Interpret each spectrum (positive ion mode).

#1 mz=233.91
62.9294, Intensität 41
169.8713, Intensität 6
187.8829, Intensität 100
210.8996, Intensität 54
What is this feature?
Reads as inorganic or metal-containing ion. (p = 0.80). RT = 555 s

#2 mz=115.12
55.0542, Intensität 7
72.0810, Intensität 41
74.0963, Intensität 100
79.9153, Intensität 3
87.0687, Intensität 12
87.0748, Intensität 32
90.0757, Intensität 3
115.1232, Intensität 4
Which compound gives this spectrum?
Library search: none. No formula scored well. RT = 555 s

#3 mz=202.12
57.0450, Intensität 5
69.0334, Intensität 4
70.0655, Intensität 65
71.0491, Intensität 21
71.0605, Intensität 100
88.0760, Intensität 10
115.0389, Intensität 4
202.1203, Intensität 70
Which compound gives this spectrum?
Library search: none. No formula scored well. Fragments with one fitting formula: 88.0760 C4H10NO+, 71.0605 C3H7N2+, 71.0491 C4H7O+, 70.0655 C4H8N+. Commonly read as 70.0655 (proline immonium), though other structures fit. RT = 555 s

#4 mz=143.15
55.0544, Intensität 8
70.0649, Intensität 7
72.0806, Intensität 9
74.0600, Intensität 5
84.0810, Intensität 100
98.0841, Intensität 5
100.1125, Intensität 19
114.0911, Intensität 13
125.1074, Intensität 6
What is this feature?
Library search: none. No formula scored well. RT = 557 s

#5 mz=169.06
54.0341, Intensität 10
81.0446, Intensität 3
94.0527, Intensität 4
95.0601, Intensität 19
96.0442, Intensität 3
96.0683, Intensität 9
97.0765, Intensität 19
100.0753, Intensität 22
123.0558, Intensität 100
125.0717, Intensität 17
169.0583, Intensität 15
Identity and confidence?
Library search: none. No formula scored well. Fragments with one fitting formula: 125.0717 C6H9N2O+, 123.0558 C6H7N2O+, 97.0765 C5H9N2+, 95.0601 C5H7N2+, 54.0341 C3H4N+. RT = 558 s

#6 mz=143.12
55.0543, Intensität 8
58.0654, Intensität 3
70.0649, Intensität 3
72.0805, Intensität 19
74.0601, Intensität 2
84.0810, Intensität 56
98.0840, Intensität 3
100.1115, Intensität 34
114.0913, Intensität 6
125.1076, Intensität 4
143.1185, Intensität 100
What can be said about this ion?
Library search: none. No formula scored well. Fragments with one fitting formula: 125.1076 C7H13N2+, 84.0810 C5H10N+, 55.0543 C4H7+. Commonly read as 84.0810 (lysine or pipecolate immonium), though other structures fit. RT = 562 s

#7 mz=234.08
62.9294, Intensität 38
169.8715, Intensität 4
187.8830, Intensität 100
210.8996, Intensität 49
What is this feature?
Reads as inorganic or metal-containing ion. (p = 0.80). RT = 563 s

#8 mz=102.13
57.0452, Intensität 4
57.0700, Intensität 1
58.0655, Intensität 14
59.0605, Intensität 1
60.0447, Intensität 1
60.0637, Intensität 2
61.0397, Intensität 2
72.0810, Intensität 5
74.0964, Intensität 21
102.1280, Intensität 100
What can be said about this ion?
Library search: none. No formula scored well. Fragments with one fitting formula: 58.0655 C3H8N+. RT = 564 s

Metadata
Source: Homo sapiens
Mass spectrometer: Q Exactive
Study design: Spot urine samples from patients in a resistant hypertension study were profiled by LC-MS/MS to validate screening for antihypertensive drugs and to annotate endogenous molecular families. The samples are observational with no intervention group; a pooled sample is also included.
This injection: smoking: ExSmoker; clinical group: resistant hypertension patients; method: pHILIC, Q Exactive, positive mode MS/MS; extract: chloroform/methanol/water (1:3:1); material: urine
Title: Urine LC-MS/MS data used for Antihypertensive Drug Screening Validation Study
